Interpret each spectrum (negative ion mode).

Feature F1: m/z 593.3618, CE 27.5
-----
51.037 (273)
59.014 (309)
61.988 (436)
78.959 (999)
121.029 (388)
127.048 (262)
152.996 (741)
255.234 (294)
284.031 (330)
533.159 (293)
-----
Best ion formula, uncertain: C33H54O7P-. Confidence 0.79.
Peak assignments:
  59.014 C2H3O2-
  78.959 O3P-
  121.029 C7H5O2-
  152.996 C3H6O5P-
  255.234 C16H31O2-

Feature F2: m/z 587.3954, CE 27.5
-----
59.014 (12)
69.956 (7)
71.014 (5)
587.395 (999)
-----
Best ion formula, uncertain: C35H55O7-. Confidence 0.88.
Peak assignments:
  59.014 C2H3O2-
  71.014 C3H3O2-
  587.395 C35H55O7- (precursor)

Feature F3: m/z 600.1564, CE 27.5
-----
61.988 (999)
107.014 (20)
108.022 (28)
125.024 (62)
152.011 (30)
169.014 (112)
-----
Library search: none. Tentative formulas, best first: C25H30NO16- (score 0.86, explains 92%). Under C25H30NO16-: peaks explained: 169.014 C7H5O5-, 125.024 C6H5O3-.

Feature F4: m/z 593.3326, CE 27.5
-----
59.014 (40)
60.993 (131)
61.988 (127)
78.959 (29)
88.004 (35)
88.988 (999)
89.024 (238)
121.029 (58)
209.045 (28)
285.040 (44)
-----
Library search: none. No formula scored well. By mass alone: 121.029 C7H5O2-, 89.024 C3H5O3-. Often a marker: 89.024 (lactate); isomers are possible.

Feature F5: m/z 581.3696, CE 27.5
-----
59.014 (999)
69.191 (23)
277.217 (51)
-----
Best ion formula, uncertain: C32H53O9-. Confidence 0.66.
Peak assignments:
  59.014 C2H3O2-
  277.217 C18H29O2-

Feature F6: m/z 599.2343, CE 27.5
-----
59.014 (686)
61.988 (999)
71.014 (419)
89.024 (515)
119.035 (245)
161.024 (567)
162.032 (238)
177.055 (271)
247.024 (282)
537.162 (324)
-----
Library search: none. No formula scored well. By mass alone: 89.024 C3H5O3-, 71.014 C3H3O2-, 59.014 C2H3O2-. Often a marker: 89.024 (lactate); isomers are possible.

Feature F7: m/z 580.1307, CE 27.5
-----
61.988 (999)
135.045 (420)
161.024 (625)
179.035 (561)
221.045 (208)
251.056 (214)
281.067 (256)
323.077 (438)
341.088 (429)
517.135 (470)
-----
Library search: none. No formula scored well.

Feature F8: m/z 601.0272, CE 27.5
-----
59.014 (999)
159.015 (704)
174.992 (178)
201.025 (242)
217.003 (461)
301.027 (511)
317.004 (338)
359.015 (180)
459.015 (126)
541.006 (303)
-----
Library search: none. No formula scored well. Losses from the precursor: C2H4O2 to 541.006. By mass alone: 59.014 C2H3O2-.

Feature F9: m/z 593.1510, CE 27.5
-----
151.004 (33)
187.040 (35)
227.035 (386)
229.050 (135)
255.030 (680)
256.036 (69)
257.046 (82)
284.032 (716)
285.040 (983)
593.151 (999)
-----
Tentatively kaempferol-3-O-rutinoside, CC1OC(OCC2OC(Oc3c(-c4ccc(O)cc4)oc4cc(O)cc(O)c4c3=O)C(O)C(O)C2O)C(O)C(O)C1O or a related isomer (C27H30O15, [M-H]-). Class: Flavonoids. Confidence 0.67.
Peak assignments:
  227.035 C13H7O4-
  229.050 C13H9O4-
  257.046 C14H9O5-
  284.032 C15H8O6-•
  285.040 C15H9O6-
  593.151 C27H29O15- (precursor)
Ranked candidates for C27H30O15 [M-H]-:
  kaempferol-3-O-rutinoside, CC1OC(OCC2OC(Oc3c(-c4ccc(O)cc4)oc4cc(O)cc(O)c4c3=O)C(O)C(O)C2O)C(O)C(O)C1O, p=67%
  Kaempferol-3-O-glucoside-3''-rhamnoside, CC1OC(OC2C(O)C(CO)OC(Oc3c(-c4ccc(O)cc4)oc4cc(O)cc(O)c4c3=O)C2O)C(O)C(O)C1O, p=3%
  Kaempferol-7-O-neohesperidoside, CC1OC(OC2C(Oc3c(-c4ccc(O)cc4)oc4cc(O)cc(O)c4c3=O)OC(CO)C(O)C2O)C(O)C(O)C1O, p=3%
  none of these, p=27%

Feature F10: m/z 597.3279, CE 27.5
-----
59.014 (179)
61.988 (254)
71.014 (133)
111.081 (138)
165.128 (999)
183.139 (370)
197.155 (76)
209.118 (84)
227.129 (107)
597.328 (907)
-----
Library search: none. No formula scored well. By mass alone: 165.128 C11H17O-, 111.081 C7H11O-, 71.014 C3H3O2-, 59.014 C2H3O2-.

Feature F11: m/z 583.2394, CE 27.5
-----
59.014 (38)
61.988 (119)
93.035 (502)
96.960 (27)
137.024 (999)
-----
Best ion formula, uncertain: C28H39O13-. Confidence 0.86.
Peak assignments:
  93.035 C6H5O-
  137.024 C7H5O3-

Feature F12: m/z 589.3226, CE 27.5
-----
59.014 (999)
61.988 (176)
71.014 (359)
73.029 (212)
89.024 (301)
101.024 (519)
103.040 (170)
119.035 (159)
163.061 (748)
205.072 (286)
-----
Best ion formula, uncertain: C29H49O12-. Confidence 0.80.
Peak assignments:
  59.014 C2H3O2-
  71.014 C3H3O2-
  73.029 C3H5O2-
  89.024 C3H5O3-
  101.024 C4H5O3-
  103.040 C4H7O3-
  119.035 C4H7O4-
  163.061 C6H11O5-
  205.072 C8H13O6-

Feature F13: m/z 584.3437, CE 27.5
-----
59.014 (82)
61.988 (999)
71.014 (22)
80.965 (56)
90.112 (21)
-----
Best ion formula, uncertain: C30H50NO10-. Confidence 0.57.
Peak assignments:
  59.014 C2H3O2-

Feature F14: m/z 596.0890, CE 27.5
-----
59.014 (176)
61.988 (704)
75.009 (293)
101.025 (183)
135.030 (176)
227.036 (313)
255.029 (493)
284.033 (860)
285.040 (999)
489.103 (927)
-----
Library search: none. No formula scored well. By mass alone: 101.025 C4H5O3-, 75.009 C2H3O3-, 59.014 C2H3O2-.

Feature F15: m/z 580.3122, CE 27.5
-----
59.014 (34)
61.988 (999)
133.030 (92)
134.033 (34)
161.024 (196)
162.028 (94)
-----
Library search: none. No formula scored well.

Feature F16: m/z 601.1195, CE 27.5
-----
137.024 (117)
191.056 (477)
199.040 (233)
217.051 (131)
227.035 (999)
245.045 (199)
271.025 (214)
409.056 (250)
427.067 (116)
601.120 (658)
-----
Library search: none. No formula scored well.

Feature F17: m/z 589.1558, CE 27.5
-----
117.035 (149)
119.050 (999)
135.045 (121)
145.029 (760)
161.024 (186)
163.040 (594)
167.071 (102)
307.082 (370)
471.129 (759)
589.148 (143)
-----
C28H29O14-; most likely C28H30O14 as [M-H]-. No structure assigned. Confidence 0.86.
Peak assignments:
  117.035 C8H5O-
  119.050 C8H7O-
  135.045 C8H7O2-
  145.029 C9H5O2-
  161.024 C9H5O3-
  163.040 C9H7O3-
  167.071 C9H11O3-
  307.082 C15H15O7-
  471.129 C24H23O10-

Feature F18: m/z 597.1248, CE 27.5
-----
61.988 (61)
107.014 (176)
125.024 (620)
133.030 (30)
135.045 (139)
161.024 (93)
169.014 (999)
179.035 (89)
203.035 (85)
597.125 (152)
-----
C29H25O14-; most likely C29H26O14 as [M-H]-. No structure assigned. Confidence 0.75.
Peak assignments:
  125.024 C6H5O3-
  135.045 C8H7O2-
  161.024 C9H5O3-
  169.014 C7H5O5-
  179.035 C9H7O4-
  203.035 C11H7O4-
  597.125 C29H25O14- (precursor)

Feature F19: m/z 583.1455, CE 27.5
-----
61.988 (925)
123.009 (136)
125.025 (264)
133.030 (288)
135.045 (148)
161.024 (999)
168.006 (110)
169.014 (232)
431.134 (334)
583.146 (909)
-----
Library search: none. No formula scored well. By mass alone: 125.025 C6H5O3-.

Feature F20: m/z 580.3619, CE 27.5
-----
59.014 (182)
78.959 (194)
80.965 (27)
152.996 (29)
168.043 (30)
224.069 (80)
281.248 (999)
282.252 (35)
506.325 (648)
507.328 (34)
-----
A weak lead: LPC 18:1, C26H52NO7P, [M+CH3COO]-. Confidence 0.58.
Peak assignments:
  59.014 C2H3O2-
  78.959 O3P-
  224.069 C7H15NO5P-
  281.248 C18H33O2-
  506.325 C25H49NO7P- loss of C3H6O2

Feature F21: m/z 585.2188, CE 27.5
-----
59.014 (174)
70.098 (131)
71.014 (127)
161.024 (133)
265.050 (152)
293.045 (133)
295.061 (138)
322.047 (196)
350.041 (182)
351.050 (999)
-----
Best ion formula, uncertain: C27H37O14-.

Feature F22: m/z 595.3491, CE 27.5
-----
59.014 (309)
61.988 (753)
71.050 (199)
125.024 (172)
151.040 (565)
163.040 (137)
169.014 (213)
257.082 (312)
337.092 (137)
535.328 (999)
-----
Best ion formula, uncertain: C32H51O10-. Confidence 0.89.
Peak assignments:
  59.014 C2H3O2-
  71.050 C4H7O-
  125.024 C6H5O3-
  151.040 C8H7O3-
  163.040 C9H7O3-
  169.014 C7H5O5-
  257.082 C15H13O4-
  337.092 C16H17O8-
  535.328 C30H47O8- loss of C2H4O2

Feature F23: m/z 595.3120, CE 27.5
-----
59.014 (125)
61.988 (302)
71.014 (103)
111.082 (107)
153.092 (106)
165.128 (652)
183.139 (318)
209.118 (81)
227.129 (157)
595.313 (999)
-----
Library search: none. No formula scored well. By mass alone: 165.128 C11H17O-, 111.082 C7H11O-, 71.014 C3H3O2-, 59.014 C2H3O2-.

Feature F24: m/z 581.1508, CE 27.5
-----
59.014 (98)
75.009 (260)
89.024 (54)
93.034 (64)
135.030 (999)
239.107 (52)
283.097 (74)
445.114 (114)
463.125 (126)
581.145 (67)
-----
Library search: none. Tentative formulas, best first: C20H30N4O14P- (score 0.08, explains 98%). By mass alone: 93.034 C6H5O-, 89.024 C3H5O3-, 75.009 C2H3O3-, 59.014 C2H3O2-.

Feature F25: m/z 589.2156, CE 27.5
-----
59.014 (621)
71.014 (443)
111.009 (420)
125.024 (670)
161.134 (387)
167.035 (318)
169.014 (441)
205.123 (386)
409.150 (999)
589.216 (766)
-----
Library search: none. Tentative formulas, best first: C26H37O15- (score 0.44, explains 95%). By mass alone: 161.134 C12H17-, 125.024 C6H5O3-, 111.009 C5H3O3-, 71.014 C3H3O2-, 59.014 C2H3O2-.

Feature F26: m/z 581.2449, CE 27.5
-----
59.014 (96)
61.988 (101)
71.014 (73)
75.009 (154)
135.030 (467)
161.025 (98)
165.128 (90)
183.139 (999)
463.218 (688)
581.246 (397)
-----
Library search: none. No formula scored well. By mass alone: 75.009 C2H3O3-, 71.014 C3H3O2-, 59.014 C2H3O2-.

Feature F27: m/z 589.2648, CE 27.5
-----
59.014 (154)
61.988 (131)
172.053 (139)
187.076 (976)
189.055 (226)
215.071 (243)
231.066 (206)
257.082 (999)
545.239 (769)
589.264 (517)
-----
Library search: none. Tentative formulas, best first: C25H42N4O10P- (score 0.21, explains 97%). By mass alone: 59.014 C2H3O2-.

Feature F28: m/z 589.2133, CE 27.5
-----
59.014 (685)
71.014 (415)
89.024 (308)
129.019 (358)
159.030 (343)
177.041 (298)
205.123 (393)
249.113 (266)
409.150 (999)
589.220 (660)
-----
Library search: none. Tentative formulas, best first: C26H37O15- (score 0.90, explains 95%). The first would be C26H38O15 as [M-H]-. Under C26H37O15-: main product ions: 409.150 C20H25O9-, 249.113 C14H17O4-, 205.123 C13H17O2-, 177.041 C6H9O6-, 159.030 C6H7O5-, 129.019 C5H5O4-, 89.024 C3H5O3-, 71.014 C3H3O2-, 59.014 C2H3O2-. Losses from the precursor: C6H12O6 to 409.150.

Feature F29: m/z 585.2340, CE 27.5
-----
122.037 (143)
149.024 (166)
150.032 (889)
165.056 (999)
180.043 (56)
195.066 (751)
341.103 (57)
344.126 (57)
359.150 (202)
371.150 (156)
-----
Tentatively COc1cc(C(O)C(CO)Oc2c(OC)cc(C3Oc4c(OC)cc(CCCO)cc4C3CO)cc2OC)ccc1O or a related isomer (C31H38O11, [M-H]-). Confidence 0.51.
Peak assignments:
  122.037 C7H6O2-•
  149.024 C8H5O3-
  150.032 C8H6O3-•
  165.056 C9H9O3-
  195.066 C10H11O4-
  341.103 C19H17O6-
  359.150 C20H23O6-
  371.150 C21H23O6-
Ranked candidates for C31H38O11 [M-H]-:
  COc1cc(C(O)C(CO)Oc2c(OC)cc(C3Oc4c(OC)cc(CCCO)cc4C3CO)cc2OC)ccc1O, p=28%
  none of these, p=72%

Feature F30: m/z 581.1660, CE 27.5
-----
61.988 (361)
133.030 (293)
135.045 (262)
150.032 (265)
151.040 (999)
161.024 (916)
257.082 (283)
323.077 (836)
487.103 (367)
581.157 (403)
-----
Best ion formula, uncertain: C30H29O12-. Confidence 0.82.
Peak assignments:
  133.030 C8H5O2-
  135.045 C8H7O2-
  150.032 C8H6O3-•
  151.040 C8H7O3-
  161.024 C9H5O3-
  257.082 C15H13O4-
  323.077 C15H15O8-
  487.103 C27H19O9- loss of C3H10O3

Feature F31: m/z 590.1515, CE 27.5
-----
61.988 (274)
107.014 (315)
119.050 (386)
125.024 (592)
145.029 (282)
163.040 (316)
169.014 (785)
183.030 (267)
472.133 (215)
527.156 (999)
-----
Best ion formula, uncertain: C27H28NO14-. Confidence 0.67.
Peak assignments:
  119.050 C8H7O-
  125.024 C6H5O3-
  145.029 C9H5O2-
  163.040 C9H7O3-
  169.014 C7H5O5-
  183.030 C8H7O5-

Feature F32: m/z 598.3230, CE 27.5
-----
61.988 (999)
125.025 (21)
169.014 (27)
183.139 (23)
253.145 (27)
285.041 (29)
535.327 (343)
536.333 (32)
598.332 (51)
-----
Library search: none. Tentative formulas, best first: C30H48NO11- (score 0.88, explains 86%).

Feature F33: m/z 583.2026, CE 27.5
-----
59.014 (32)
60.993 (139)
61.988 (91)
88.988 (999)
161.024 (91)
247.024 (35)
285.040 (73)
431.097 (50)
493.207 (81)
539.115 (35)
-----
Best ion formula, uncertain: C27H35O14-. Confidence 0.89.
Peak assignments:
  60.993 CHO3-
  88.988 C2HO4-
  161.024 C9H5O3-
  285.040 C15H9O6-

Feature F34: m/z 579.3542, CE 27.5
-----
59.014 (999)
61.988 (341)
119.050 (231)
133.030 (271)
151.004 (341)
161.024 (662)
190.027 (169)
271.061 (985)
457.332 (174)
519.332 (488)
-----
Best ion formula, uncertain: C32H51O9-. Confidence 0.82.
Peak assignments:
  59.014 C2H3O2-
  119.050 C8H7O-
  133.030 C8H5O2-
  161.024 C9H5O3-
  190.027 C10H6O4-•
  271.061 C15H11O5-
  457.332 C29H45O4-
  519.332 C30H47O7- loss of C2H4O2

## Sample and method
Source given for the study: Rosa multiflora
Instrument: Q Exactive
Data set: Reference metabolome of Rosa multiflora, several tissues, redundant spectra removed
